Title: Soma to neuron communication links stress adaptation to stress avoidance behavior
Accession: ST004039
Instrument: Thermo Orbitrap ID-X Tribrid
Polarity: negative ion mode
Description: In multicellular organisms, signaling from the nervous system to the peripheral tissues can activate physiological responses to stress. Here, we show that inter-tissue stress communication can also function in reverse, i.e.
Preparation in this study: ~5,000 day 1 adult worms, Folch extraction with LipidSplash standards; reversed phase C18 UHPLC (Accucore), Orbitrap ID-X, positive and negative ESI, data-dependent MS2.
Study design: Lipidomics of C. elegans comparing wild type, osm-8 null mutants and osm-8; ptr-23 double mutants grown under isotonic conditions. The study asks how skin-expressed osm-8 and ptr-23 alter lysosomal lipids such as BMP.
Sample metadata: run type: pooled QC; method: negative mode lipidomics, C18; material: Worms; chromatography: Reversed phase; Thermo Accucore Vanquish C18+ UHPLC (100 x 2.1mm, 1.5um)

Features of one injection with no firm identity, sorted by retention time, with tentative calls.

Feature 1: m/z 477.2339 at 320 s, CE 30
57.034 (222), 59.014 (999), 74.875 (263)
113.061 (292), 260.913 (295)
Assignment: Ion formula probably C22H37O11-. Confidence 0.54.
Peak assignments: 57.034 = C3H5O- | 59.014 = C2H3O2- | 113.061 = C6H9O2-

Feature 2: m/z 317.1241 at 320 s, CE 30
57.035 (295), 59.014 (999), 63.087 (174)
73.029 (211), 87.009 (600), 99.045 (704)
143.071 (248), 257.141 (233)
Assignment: Ion formula probably C14H21O8-. Confidence 0.57. The spectrum may be mixed.
Peak assignments: 57.035 = C3H5O- | 59.014 = C2H3O2- | 73.029 = C3H5O2- | 87.009 = C3H3O3- | 99.045 = C5H7O2- | 143.071 = C7H11O3- (C7H10O5 lost)

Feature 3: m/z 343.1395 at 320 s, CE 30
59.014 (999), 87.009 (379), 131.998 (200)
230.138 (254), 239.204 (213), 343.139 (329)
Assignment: Ion formula probably C16H23O8-. A better scan would help confirm this. Confidence 0.89. The spectrum may be mixed.
Peak assignments: 59.014 = C2H3O2- | 87.009 = C3H3O3- | 343.139 = precursor

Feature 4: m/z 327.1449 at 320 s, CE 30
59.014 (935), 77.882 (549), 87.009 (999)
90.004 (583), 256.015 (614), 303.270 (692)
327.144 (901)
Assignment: Ion formula probably C16H23O7-. A better scan would help confirm this. The spectrum may be mixed.

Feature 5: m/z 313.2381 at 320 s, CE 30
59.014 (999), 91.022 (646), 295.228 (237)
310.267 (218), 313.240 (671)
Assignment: Ion formula probably C18H33O4-. Confidence 0.76. The spectrum may be mixed.
Peak assignments: 59.014 = C2H3O2- | 295.228 = C18H31O3- (H2O lost) | 313.240 = precursor

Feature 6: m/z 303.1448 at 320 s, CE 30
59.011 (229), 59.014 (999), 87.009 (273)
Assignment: Ion formula C14H23O7-; adduct and structure open. A better scan would help confirm this. Confidence 0.96. The spectrum may be mixed.
Peak assignments: 59.014 = C2H3O2- | 87.009 = C3H3O3-

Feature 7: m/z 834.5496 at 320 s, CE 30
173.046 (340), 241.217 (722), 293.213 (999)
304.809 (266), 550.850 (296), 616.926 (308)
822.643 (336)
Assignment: Ion formula probably C43H81NO12P-. Likely class: Glycerophospholipids. A better scan would help confirm this. Confidence 0.69.
Peak assignments: 173.046 = C7H9O5- | 241.217 = C15H29O2- | 293.213 = C18H29O3-

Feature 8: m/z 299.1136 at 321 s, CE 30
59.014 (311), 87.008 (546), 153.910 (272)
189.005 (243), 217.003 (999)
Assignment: Ion formula probably C14H19O7-. This ion alone may not settle the call. The spectrum may be mixed.

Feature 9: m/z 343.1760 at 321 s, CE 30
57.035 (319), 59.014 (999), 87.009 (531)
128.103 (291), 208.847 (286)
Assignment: Ion formula probably C17H27O7-. Confidence 0.87. The spectrum may be mixed.
Peak assignments: 57.035 = C3H5O- | 59.014 = C2H3O2- | 87.009 = C3H3O3-

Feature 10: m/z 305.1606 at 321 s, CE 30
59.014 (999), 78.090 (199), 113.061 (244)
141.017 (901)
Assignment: Ion formula probably C14H25O7-. This ion alone may not settle the call. Confidence 0.81. The spectrum may be mixed.
Peak assignments: 59.014 = C2H3O2- | 113.061 = C6H9O2- (C8H16O5 lost)

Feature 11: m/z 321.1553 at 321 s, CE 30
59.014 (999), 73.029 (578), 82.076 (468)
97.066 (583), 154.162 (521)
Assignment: Ion formula probably C14H25O8-. Confidence 0.72.
Peak assignments: 59.014 = C2H3O2- | 73.029 = C3H5O2- | 97.066 = C6H9O-

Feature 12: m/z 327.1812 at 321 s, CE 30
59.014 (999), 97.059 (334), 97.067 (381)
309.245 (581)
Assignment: Ion formula probably C17H27O6-. The spectrum may be mixed.

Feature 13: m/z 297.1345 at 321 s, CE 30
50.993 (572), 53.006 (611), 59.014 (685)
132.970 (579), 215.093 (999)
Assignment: Ion formula probably C15H21O6-. A better scan would help confirm this. The spectrum may be mixed.

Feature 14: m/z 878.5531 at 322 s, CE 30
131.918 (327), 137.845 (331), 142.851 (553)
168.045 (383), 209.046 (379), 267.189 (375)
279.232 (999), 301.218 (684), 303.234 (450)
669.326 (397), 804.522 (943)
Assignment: Ion formula probably C48H81NO11P-. A better scan would help confirm this.

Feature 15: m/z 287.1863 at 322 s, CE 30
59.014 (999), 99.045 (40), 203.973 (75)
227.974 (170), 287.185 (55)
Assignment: Ion formula probably C15H27O5-. This ion alone may not settle the call. Confidence 0.77. The spectrum may be mixed.
Peak assignments: 59.014 = C2H3O2- | 99.045 = C5H7O2- (C10H20O3 lost) | 287.185 = precursor

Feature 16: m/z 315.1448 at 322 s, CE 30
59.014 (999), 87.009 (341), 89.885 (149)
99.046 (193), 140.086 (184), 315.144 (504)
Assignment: Ion formula probably C15H23O7-. Confidence 0.90.
Peak assignments: 59.014 = C2H3O2- | 87.009 = C3H3O3- | 99.046 = C5H7O2- | 315.144 = precursor

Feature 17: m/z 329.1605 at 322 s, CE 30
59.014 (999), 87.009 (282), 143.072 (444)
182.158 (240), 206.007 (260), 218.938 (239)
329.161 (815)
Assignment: Ion formula C16H25O7-; adduct and structure open. A better scan would help confirm this. Confidence 0.95.
Peak assignments: 59.014 = C2H3O2- | 87.009 = C3H3O3- | 143.072 = C7H11O3- (C9H14O4 lost) | 329.161 = precursor

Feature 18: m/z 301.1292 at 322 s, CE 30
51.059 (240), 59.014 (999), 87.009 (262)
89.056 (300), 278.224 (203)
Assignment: Ion formula probably C14H21O7-. Confidence 0.64. The spectrum may be mixed.
Peak assignments: 59.014 = C2H3O2- | 87.009 = C3H3O3-

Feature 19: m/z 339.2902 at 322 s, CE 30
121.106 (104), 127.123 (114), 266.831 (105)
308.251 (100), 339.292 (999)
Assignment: Ion formula probably C21H39O3-. A better scan would help confirm this. The spectrum may be mixed.

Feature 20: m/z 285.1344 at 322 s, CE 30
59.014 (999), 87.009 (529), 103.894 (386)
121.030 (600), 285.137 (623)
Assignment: Ion formula C14H21O6-; adduct and structure open. A better scan would help confirm this. Confidence 0.97. The spectrum may be mixed.
Peak assignments: 59.014 = C2H3O2- | 87.009 = C3H3O3- (C11H18O3 lost) | 121.030 = C7H5O2- (C7H16O4 lost) | 285.137 = precursor

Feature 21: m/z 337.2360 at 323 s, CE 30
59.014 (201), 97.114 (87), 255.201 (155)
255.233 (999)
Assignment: Ion formula probably C18H34NaO4-. This ion alone may not settle the call. Confidence 0.58.
Peak assignments: 59.014 = C2H3O2- | 255.233 = C16H31O2- (C2H3NaO2 lost)

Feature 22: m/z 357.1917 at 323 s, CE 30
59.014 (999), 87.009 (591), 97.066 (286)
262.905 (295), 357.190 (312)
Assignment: Ion formula probably C18H29O7-. Confidence 0.85. The spectrum may be mixed.
Peak assignments: 59.014 = C2H3O2- | 87.009 = C3H3O3- | 97.066 = C6H9O- | 357.190 = precursor

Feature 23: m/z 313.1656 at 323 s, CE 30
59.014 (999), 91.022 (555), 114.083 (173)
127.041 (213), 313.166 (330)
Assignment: Ion formula probably C16H25O6-. A better scan would help confirm this. Confidence 0.87. The spectrum may be mixed.
Peak assignments: 59.014 = C2H3O2- | 313.166 = precursor

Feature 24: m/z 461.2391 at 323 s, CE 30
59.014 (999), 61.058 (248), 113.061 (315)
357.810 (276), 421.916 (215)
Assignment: Ion formula C22H37O10-; adduct and structure open. A better scan would help confirm this. Confidence 0.94.
Peak assignments: 59.014 = C2H3O2- | 113.061 = C6H9O2-

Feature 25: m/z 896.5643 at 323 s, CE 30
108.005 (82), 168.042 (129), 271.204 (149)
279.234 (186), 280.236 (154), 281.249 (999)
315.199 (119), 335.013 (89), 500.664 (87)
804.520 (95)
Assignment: C48H83NO12P-; most likely C46H80NO10P as [M+CH3COO]-. No structure assigned. A better scan would help confirm this. Confidence 0.71.
Peak assignments: 168.042 = C4H11NO4P- | 281.249 = C18H33O2- | 315.199 = C23H25N-• | 804.520 = C45H75NO9P- (C3H8O3 lost)
Chance of each structure for C46H80NO10P [M+CH3COO]-: CCCCCCCCC=CCCCCCCCC(=O)OCC(COP(=O)([O-])OCC[N+](C)(C)C)OC(=O)CCCC=CCC1C=CC(=O)C1C=CC(O)CCCCC (0.10) | CCCCCCC=CCCCCCCCCCC(=O)OC(COC(=O)CCCC=CCC1C=CC(=O)C1C=CC(O)CCCCC)COP(=O)([O-])OCC[N+](C)(C)C (0.05) | not listed (0.85)

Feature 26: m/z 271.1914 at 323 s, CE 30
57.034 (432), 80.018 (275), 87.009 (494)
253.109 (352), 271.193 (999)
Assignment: Ion formula probably C15H27O4-. Confidence 0.83. The spectrum may be mixed.
Peak assignments: 57.034 = C3H5O- | 87.009 = C3H3O3- (C12H24O lost) | 271.193 = precursor

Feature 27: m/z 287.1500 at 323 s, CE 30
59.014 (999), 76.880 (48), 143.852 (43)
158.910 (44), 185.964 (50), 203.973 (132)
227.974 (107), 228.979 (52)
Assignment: Ion formula probably C14H23O6-. Confidence 0.57. The spectrum may be mixed.
Peak assignments: 59.014 = C2H3O2-

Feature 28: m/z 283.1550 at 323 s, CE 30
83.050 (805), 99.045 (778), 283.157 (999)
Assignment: Ion formula probably C15H23O5-. Confidence 0.62. The spectrum may be mixed.
Peak assignments: 83.050 = C5H7O- | 99.045 = C5H7O2- (C10H16O3 lost) | 283.157 = precursor

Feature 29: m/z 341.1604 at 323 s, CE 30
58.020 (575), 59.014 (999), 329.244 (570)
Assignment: Ion formula C17H25O7-; adduct and structure open. A better scan would help confirm this. The spectrum may be mixed.
